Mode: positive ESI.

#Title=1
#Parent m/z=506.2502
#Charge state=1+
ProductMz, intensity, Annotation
387.1917, 1000, C21H27N2O5+
506.2493, 196, precursor
399.1920, 137, C22H27N2O5+
445.2334, 124, C24H33N2O6+ (loss of CH3NO2)
388.1947, 114, 
231.0976, 93, C9H15N2O5+
276.1596, 81, C16H22NO3+
397.2126, 74, C23H29N2O4+
349.1770, 61, C18H25N2O5+
442.2340, 59, C24H32N3O5+ (loss of CH2O2 + H2O)
123.0805, 50, C8H11O+
203.1024, 47, C8H15N2O4+
341.1856, 38, 
488.2397, 35, 
377.1710, 33, 
428.2177, 33, 
342.1697, 30, 
170.0447, 27, 
C25H36N3O8+; most likely C25H35N3O8 as [M+H]+. No structure assigned. Elutes at 5.3 min.

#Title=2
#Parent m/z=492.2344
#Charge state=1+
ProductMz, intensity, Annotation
373.1761, 1000, C20H25N2O5+
492.2343, 172, precursor
374.1794, 124, 
385.1761, 122, C21H25N2O5+
262.1439, 96, C15H20NO3+
383.1966, 91, C22H27N2O4+
231.0977, 85, C9H15N2O5+
327.1705, 65, C19H23N2O3+
428.2182, 57, C23H30N3O5+ (loss of CH2O2 + H2O)
203.1027, 54, C8H15N2O4+
335.1966, 52, C18H27N2O4+
431.2180, 47, C23H31N2O6+ (loss of CH3NO2)
474.2237, 35, 
170.0449, 26, 
446.2287, 26, 
347.1969, 25, 
357.1814, 24, 
289.0533, 22, 
C24H34N3O8+; most likely C24H33N3O8 as [M+H]+. No structure assigned. Class: Carboxylic acids and derivatives. Elutes at 5.2 min.

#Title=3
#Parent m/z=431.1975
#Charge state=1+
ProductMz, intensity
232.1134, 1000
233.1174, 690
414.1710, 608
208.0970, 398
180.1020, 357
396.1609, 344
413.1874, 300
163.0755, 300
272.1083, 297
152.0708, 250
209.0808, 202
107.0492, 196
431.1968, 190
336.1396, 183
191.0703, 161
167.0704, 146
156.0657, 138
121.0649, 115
Mass differences fit NH3 to 414.1710, H2O to 413.1874, H2O + NH3 to 396.1609. Formula candidates: C26H27N2O4+ (97% of fragment height); C21H32N2NaO4S+ (100% of fragment height). Top candidate: [M+H]+ of C26H26N2O4. Assuming C26H27N2O4+: fragment formulas: 414.1710 C26H24NO4+, 413.1874 C26H25N2O3+, 396.1609 C26H22NO3+, 336.1396 C24H18NO+, 272.1083 C19H14NO+, 233.1174 C14H17O3+, 232.1134 C17H14N+, 209.0808 C11H13O4+, 208.0970 C11H14NO3+, 191.0703 C11H11O3+, 180.1020 C10H14NO2+, 167.0704 C9H11O3+, 163.0755 C10H11O2+, 156.0657 C7H10NO3+, 152.0708 C8H10NO2+, 121.0649 C8H9O+, 107.0492 C7H7O+. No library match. Elutes at 5.4 min.

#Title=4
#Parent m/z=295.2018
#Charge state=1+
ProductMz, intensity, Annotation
182.0812, 1000, C9H12NO3+
260.1645, 893, C16H22NO2+ (loss of H2O + NH3)
200.0917, 877, 
140.0706, 848, C7H10NO2+
278.1751, 814, C16H24NO3+ (loss of NH3)
236.1645, 162, C14H22NO2+ (loss of C2H5NO)
138.0549, 158, C7H8NO2+
154.0863, 142, C8H12NO2+
201.1273, 97, C14H17O+ (loss of C2H10N2O2)
261.1680, 79, 
123.0804, 77, C8H11O+
243.1380, 75, 
279.1786, 74, 
141.0546, 65, C7H9O3+
242.1539, 64, C16H20NO+ (loss of 2 H2O + NH3)
217.1223, 61, C14H17O2+ (loss of C2H10N2O)
173.1325, 60, C13H17+
183.0845, 53, 
C16H27N2O3+; most likely C16H23NO3 as [M+NH4]+. No structure assigned. Elutes at 5.4 min.

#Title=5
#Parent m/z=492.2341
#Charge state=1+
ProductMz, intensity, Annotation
373.1760, 1000, C20H25N2O5+
492.2343, 166, precursor
385.1759, 122, C21H25N2O5+
374.1793, 115, 
262.1439, 87, C15H20NO3+
383.1967, 82, C22H27N2O4+
231.0977, 81, C9H15N2O5+
428.2182, 70, C23H30N3O5+ (loss of CH2O2 + H2O)
327.1704, 68, C19H23N2O3+
203.1026, 49, C8H15N2O4+
431.2180, 37, 
170.0448, 32, 
474.2243, 30, 
328.1543, 25, 
414.2020, 24, 
335.1966, 23, 
339.1707, 21, 
C24H34N3O8+; most likely C24H33N3O8 as [M+H]+. No structure assigned. Elutes at 5.0 min.

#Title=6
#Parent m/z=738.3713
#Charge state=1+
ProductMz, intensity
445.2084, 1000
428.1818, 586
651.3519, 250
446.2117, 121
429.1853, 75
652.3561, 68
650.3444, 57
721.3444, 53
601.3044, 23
No confident formula. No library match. Elutes at 5.0 min.

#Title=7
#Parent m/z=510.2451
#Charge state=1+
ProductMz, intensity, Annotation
335.1967, 1000, C18H27N2O4+
254.1751, 557, C14H24NO3+
446.2284, 409, C23H32N3O6+ (loss of CH2O2 + H2O)
363.1917, 286, C19H27N2O5+
464.2392, 216, C23H34N3O7+ (loss of CH2O2)
414.2019, 125, C22H28N3O5+ (loss of C2H8O4)
431.2177, 114, C23H31N2O6+ (loss of CH5NO3)
256.1904, 111, C14H26NO3+
492.2342, 102, C24H34N3O8+ (loss of H2O)
186.0761, 83, C8H12NO4+
336.2003, 78, 
279.1699, 73, C15H23N2O3+
366.1301, 72, C16H20N3O7+
291.1712, 70, C16H23N2O3+
123.0804, 58, C8H11O+
478.2194, 56, C23H32N3O8+ (loss of CH4O)
222.1488, 56, C13H20NO2+
288.0978, 53, C14H14N3O4+
C24H36N3O9+; most likely C24H35N3O9 as [M+H]+. No structure assigned. Class: Carboxylic acids and derivatives. Elutes at 5.3 min.

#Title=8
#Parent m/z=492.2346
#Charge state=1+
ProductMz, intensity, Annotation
373.1761, 1000, C20H25N2O5+
492.2345, 197, precursor
385.1761, 147, C21H25N2O5+
374.1794, 121, 
231.0978, 94, C9H15N2O5+
262.1439, 92, C15H20NO3+
383.1967, 85, C22H27N2O4+
327.1704, 73, C19H23N2O3+
428.2180, 60, C23H30N3O5+ (loss of CH2O2 + H2O)
203.1028, 51, C8H15N2O4+
170.0449, 38, 
431.2177, 35, 
474.2243, 33, 
339.1703, 33, 
357.1815, 29, 
123.0805, 28, 
446.2295, 23, 
328.1542, 22, 
C24H34N3O8+; most likely C24H33N3O8 as [M+H]+. No structure assigned. Class: Carboxylic acids and derivatives. Elutes at 5.6 min.

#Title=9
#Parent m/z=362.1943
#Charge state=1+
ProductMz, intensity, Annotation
362.1940, 1000, precursor
224.0895, 664, C9H15NNaO4+
138.0220, 46, 
225.0931, 43, 
113.0598, 26, 
300.2534, 21, 
123.0805, 18, 
169.0857, 15, 
Best ion formula, uncertain: C18H29NNaO5+. Elutes at 5.0 min.

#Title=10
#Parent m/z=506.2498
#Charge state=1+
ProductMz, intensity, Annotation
387.1916, 1000, C21H27N2O5+
506.2497, 212, precursor
399.1916, 143, C22H27N2O5+
388.1951, 118, 
276.1595, 97, C16H22NO3+
231.0977, 93, C9H15N2O5+
397.2123, 76, C23H29N2O4+
341.1860, 68, C20H25N2O3+
442.2338, 68, C24H32N3O5+ (loss of CH2O2 + H2O)
203.1026, 60, C8H15N2O4+
445.2333, 51, C24H33N2O6+ (loss of CH3NO2)
488.2387, 42, C25H34N3O7+ (loss of H2O)
349.2121, 30, 
123.0804, 27, 
428.2183, 25, 
361.2125, 25, 
460.2453, 25, 
170.0448, 24, 
C25H36N3O8+; most likely C25H35N3O8 as [M+H]+. No structure assigned. Elutes at 5.5 min.

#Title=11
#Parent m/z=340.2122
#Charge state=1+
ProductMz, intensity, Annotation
199.1117, 1000, 
107.0492, 894, C7H7O+
217.1225, 789, 
259.1330, 751, C16H19O3+ (loss of C2H11NO2)
123.0805, 675, C8H11O+
241.1223, 607, C16H17O2+ (loss of C2H13NO3)
209.0808, 589, C11H13O4+
121.0284, 579, C7H5O2+
213.1275, 520, C15H17O+
185.0808, 484, C9H13O4+
184.0969, 478, C9H14NO3+
287.1642, 429, C18H23O3+ (loss of 2 H2O + NH3)
198.0761, 401, C9H12NO4+
183.1017, 379, C10H15O3+
305.1748, 327, C18H25O4+ (loss of H2O + NH3)
171.1169, 315, C13H15+
231.1381, 302, C15H19O2+
195.1167, 288, C15H15+
The ion is C18H30NO5+. Elutes at 5.0 min.

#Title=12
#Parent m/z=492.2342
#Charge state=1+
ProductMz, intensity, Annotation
373.1761, 1000, C20H25N2O5+
492.2345, 178, precursor
385.1761, 135, C21H25N2O5+
374.1794, 130, 
262.1438, 100, C15H20NO3+
383.1970, 89, C22H27N2O4+
231.0977, 82, C9H15N2O5+
428.2183, 68, C23H30N3O5+ (loss of CH2O2 + H2O)
327.1705, 66, C19H23N2O3+
203.1026, 55, C8H15N2O4+
431.2176, 55, C23H31N2O6+ (loss of CH3NO2)
474.2243, 33, 
170.0450, 31, 
446.2278, 27, 
347.1969, 27, 
357.1818, 27, 
335.1971, 26, 
339.1702, 25, 
C24H34N3O8+; most likely C24H33N3O8 as [M+H]+. No structure assigned. Class: Carboxylic acids and derivatives. Elutes at 5.4 min.

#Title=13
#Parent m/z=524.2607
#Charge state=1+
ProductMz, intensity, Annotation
405.2022, 1000, C21H29N2O6+
478.2551, 667, C24H36N3O7+ (loss of CH2O2)
460.2443, 318, C24H34N3O6+ (loss of CH2O2 + H2O)
265.0820, 304, C12H13N2O5+
492.2343, 302, C24H34N3O8+ (loss of CH4O)
349.2124, 280, C19H29N2O4+
524.2600, 265, precursor
256.1909, 223, C14H26NO3+
255.0977, 211, C11H15N2O5+
338.1349, 207, C15H20N3O6+
395.2178, 182, C20H31N2O6+
306.1086, 180, C14H16N3O5+
377.2073, 172, C20H29N2O5+
320.1241, 171, C15H18N3O5+
359.1967, 144, C20H27N2O4+
123.1168, 133, C9H15+
432.2495, 132, C23H34N3O5+ (loss of C2H4O4)
406.2052, 121, 
C25H38N3O9+; most likely C25H37N3O9 as [M+H]+. No structure assigned. Elutes at 5.4 min.

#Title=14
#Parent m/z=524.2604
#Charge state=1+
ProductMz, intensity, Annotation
349.2125, 1000, C19H29N2O4+
460.2444, 764, C24H34N3O6+ (loss of CH2O2 + H2O)
335.1967, 626, C18H27N2O4+
363.1917, 306, C19H27N2O5+
428.2181, 296, C23H30N3O5+ (loss of C2H8O4)
377.2074, 278, C20H29N2O5+
478.2551, 229, C24H36N3O7+ (loss of CH2O2)
186.0762, 147, C8H12NO4+
209.0922, 143, C10H13N2O3+
506.2495, 139, C25H36N3O8+ (loss of H2O)
474.2239, 126, C24H32N3O7+ (loss of CH6O2)
205.0609, 106, C10H9N2O3+
461.2485, 105, 
350.2157, 100, 
446.2295, 95, C23H32N3O6+ (loss of C2H6O3)
302.1136, 94, C15H16N3O4+
488.2389, 93, C25H34N3O7+ (loss of 2 H2O)
366.1300, 92, C16H20N3O7+
C25H38N3O9+; most likely C25H37N3O9 as [M+H]+. No structure assigned. Elutes at 5.0 min.

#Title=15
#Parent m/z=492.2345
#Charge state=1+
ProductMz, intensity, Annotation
373.1761, 1000, C20H25N2O5+
492.2345, 177, precursor
374.1795, 135, 
385.1760, 122, C21H25N2O5+
262.1439, 95, C15H20NO3+
383.1970, 95, C22H27N2O4+
231.0977, 79, C9H15N2O5+
327.1704, 72, C19H23N2O3+
428.2181, 64, C23H30N3O5+ (loss of CH2O2 + H2O)
335.1969, 62, C18H27N2O4+
203.1026, 49, C8H15N2O4+
431.2181, 43, C23H31N2O6+ (loss of CH3NO2)
474.2236, 38, 
170.0448, 34, 
446.2289, 33, 
347.1968, 22, 
363.1919, 22, 
328.1545, 22, 
C24H34N3O8+; most likely C24H33N3O8 as [M+H]+. No structure assigned. Class: Carboxylic acids and derivatives. Elutes at 5.3 min.

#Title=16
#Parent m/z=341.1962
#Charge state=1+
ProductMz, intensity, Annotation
185.0808, 1000, C9H13O4+
157.0496, 490, C7H9O4+
123.0804, 195, C8H11O+
107.0492, 151, C7H7O+
139.1117, 150, C9H15O+
300.1570, 141, C15H24O6+•
259.1329, 139, C16H19O3+ (loss of C2H10O3)
217.1223, 133, 
199.1116, 133, 
121.1012, 99, C9H13+
241.1222, 87, C16H17O2+
171.1168, 71, C13H15+
213.1273, 71, C15H17O+
231.1380, 62, C15H19O2+
186.0842, 50, 
183.1016, 48, C10H15O3+
195.1167, 47, C15H15+
157.1012, 46, C12H13+
Best ion formula, uncertain: C18H29O6+. Elutes at 5.5 min.

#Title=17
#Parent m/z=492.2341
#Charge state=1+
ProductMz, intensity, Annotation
373.1760, 1000, C20H25N2O5+
492.2344, 168, precursor
385.1759, 130, C21H25N2O5+
374.1794, 125, 
262.1439, 98, C15H20NO3+
383.1968, 93, C22H27N2O4+
231.0977, 82, C9H15N2O5+
428.2183, 71, C23H30N3O5+ (loss of CH2O2 + H2O)
327.1703, 62, C19H23N2O3+
203.1026, 59, C8H15N2O4+
431.2178, 46, C23H31N2O6+ (loss of CH3NO2)
474.2232, 34, 
347.1966, 24, 
170.0449, 24, 
357.1812, 24, 
339.1701, 23, 
328.1544, 22, 
C24H34N3O8+; most likely C24H33N3O8 as [M+H]+. No structure assigned. Class: Carboxylic acids and derivatives. Elutes at 5.1 min.

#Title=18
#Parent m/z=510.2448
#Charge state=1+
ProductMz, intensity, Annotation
335.1968, 1000, C18H27N2O4+
254.1752, 519, C14H24NO3+
446.2289, 440, C23H32N3O6+ (loss of CH2O2 + H2O)
363.1921, 320, C19H27N2O5+
464.2398, 277, C23H34N3O7+ (loss of CH2O2)
256.1909, 149, C14H26NO3+
431.2180, 146, C23H31N2O6+ (loss of CH5NO3)
391.1868, 127, C20H27N2O6+
414.2027, 120, C22H28N3O5+ (loss of C2H8O4)
492.2348, 120, C24H34N3O8+ (loss of H2O)
336.1997, 107, 
186.0761, 95, C8H12NO4+
279.1706, 78, C15H23N2O3+
291.1703, 76, C16H23N2O3+
510.2440, 75, precursor
242.1755, 72, C13H24NO3+
209.0923, 71, C10H13N2O3+
478.2195, 70, C23H32N3O8+ (loss of CH4O)
C24H36N3O9+; most likely C24H35N3O9 as [M+H]+. No structure assigned. Elutes at 5.2 min.

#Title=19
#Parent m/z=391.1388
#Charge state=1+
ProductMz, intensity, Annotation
233.1173, 1000, C14H17O3+
141.0182, 214, C6H5O4+
191.1066, 211, C12H15O2+
163.1118, 136, C11H15O+
123.1168, 134, C9H15+
111.0077, 130, C5H3O3+
209.1173, 124, C12H17O3+
234.1206, 94, 
107.0856, 75, C8H11+
215.1068, 49, C14H15O2+
346.0071, 47, 
149.0598, 43, C9H9O2+
149.0234, 37, 
173.0961, 29, 
145.1011, 29, 
177.0546, 27, 
149.0962, 27, 
191.0704, 25, 
C20H23O8+; most likely C20H22O8 as [M+H]+. No structure assigned. Elutes at 5.3 min.

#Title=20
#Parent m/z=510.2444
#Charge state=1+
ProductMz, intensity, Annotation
335.1967, 1000, C18H27N2O4+
391.1867, 645, C20H27N2O6+
464.2393, 569, C23H34N3O7+ (loss of CH2O2)
446.2285, 485, C23H32N3O6+ (loss of CH2O2 + H2O)
363.1919, 374, C19H27N2O5+
510.2443, 270, precursor
265.0821, 267, C12H13N2O5+
242.1752, 253, C13H24NO3+
431.2186, 220, C23H31N2O6+ (loss of CH5NO3)
254.1753, 209, C14H24NO3+
492.2340, 194, C24H34N3O8+ (loss of H2O)
414.2022, 175, C22H28N3O5+ (loss of C2H8O4)
478.2194, 167, C23H32N3O8+ (loss of CH4O)
338.1353, 151, C15H20N3O6+
209.0922, 133, C10H13N2O3+
291.1700, 127, C16H23N2O3+
186.0760, 127, C8H12NO4+
336.2003, 122, 
C24H36N3O9+; most likely C24H35N3O9 as [M+H]+. No structure assigned. Class: Carboxylic acids and derivatives. Elutes at 5.1 min.

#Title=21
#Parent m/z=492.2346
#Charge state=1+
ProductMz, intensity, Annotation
373.1761, 1000, C20H25N2O5+
492.2343, 173, precursor
374.1795, 141, 
385.1760, 136, C21H25N2O5+
383.1967, 103, C22H27N2O4+
262.1439, 93, C15H20NO3+
231.0977, 75, C9H15N2O5+
327.1703, 73, C19H23N2O3+
428.2179, 66, C23H30N3O5+ (loss of CH2O2 + H2O)
203.1025, 59, C8H15N2O4+
431.2178, 53, C23H31N2O6+ (loss of CH3NO2)
474.2241, 39, 
123.0805, 33, 
347.1967, 31, 
170.0448, 30, 
339.1700, 27, 
414.2025, 25, 
446.2296, 23, 
C24H34N3O8+; most likely C24H33N3O8 as [M+H]+. No structure assigned. Class: Carboxylic acids and derivatives. Elutes at 5.5 min.

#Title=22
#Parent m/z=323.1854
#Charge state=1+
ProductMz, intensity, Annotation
199.1117, 1000, 
259.1331, 975, C16H19O3+ (loss of C2H8O2)
217.1225, 786, C14H17O2+
107.0492, 779, C7H7O+
123.0805, 698, C8H11O+
213.1275, 564, C15H17O+
171.1169, 535, C13H15+
241.1224, 504, C16H17O2+ (loss of C2H10O3)
231.1380, 408, C15H19O2+ (loss of C3H8O3)
323.1850, 331, precursor
277.1435, 323, C16H21O4+ (loss of C2H6O)
195.1169, 318, C15H15+
119.0856, 278, C9H11+
287.1645, 276, C18H23O3+ (loss of 2 H2O)
157.1012, 275, C12H13+
185.1325, 263, C14H17+
305.1745, 263, C18H25O4+ (loss of H2O)
181.0496, 216, C9H9O4+
C18H27O5+; most likely C18H26O5 as [M+H]+. No structure assigned. Elutes at 5.4 min.

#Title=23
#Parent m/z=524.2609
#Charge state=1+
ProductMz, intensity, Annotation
349.2123, 1000, C19H29N2O4+
460.2442, 475, C24H34N3O6+ (loss of CH2O2 + H2O)
251.0664, 418, C11H11N2O5+
223.0715, 381, C10H11N2O4+
349.1775, 370, C18H25N2O5+
377.2072, 328, C20H29N2O5+
478.2549, 224, C24H36N3O7+ (loss of CH2O2)
186.0763, 166, C8H12NO4+
462.2315, 139, 
366.1299, 134, C16H20N3O7+
335.1969, 123, C18H27N2O4+
380.1089, 121, C16H18N3O8+
350.2157, 111, 
478.2185, 99, C23H32N3O8+ (loss of C2H6O)
428.2188, 93, C23H30N3O5+ (loss of C2H8O4)
168.0658, 92, C8H10NO3+
167.0452, 82, C7H7N2O3+
214.0713, 80, C9H12NO5+
C25H38N3O9+; most likely C25H37N3O9 as [M+H]+. No structure assigned. Elutes at 5.2 min.

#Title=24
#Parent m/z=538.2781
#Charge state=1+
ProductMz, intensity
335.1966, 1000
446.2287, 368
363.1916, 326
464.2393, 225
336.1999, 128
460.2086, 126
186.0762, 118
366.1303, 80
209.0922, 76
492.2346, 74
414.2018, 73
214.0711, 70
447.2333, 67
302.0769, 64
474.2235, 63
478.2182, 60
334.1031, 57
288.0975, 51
Formula candidates: C24H45NO10P+ (96% of fragment height). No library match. Elutes at 5.3 min.

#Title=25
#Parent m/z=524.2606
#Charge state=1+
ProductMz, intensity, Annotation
405.2024, 1000, C21H29N2O6+
478.2549, 913, C24H36N3O7+ (loss of CH2O2)
492.2346, 548, C24H34N3O8+ (loss of CH4O)
460.2444, 411, C24H34N3O6+ (loss of CH2O2 + H2O)
524.2601, 345, precursor
395.2177, 341, C20H31N2O6+
255.0976, 332, C11H15N2O5+
256.1909, 323, C14H26NO3+
432.2496, 308, C23H34N3O5+ (loss of C2H4O4)
320.1245, 281, C15H18N3O5+
462.2316, 271, 
265.0822, 261, C12H13N2O5+
461.2250, 221, 
123.1169, 191, C9H15+
223.0715, 186, C10H11N2O4+
209.0922, 177, C10H13N2O3+
338.1347, 174, C15H20N3O6+
359.1967, 165, C20H27N2O4+
C25H38N3O9+; most likely C25H37N3O9 as [M+H]+. No structure assigned. Elutes at 5.3 min.

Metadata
Sample origin: Streptomyces sp.
MS platform: Q Exactive
Method: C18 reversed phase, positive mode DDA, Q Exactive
Time: 14 days
Extract: methanol
Medium: ISP-2 agar
Material: culture extract
Title: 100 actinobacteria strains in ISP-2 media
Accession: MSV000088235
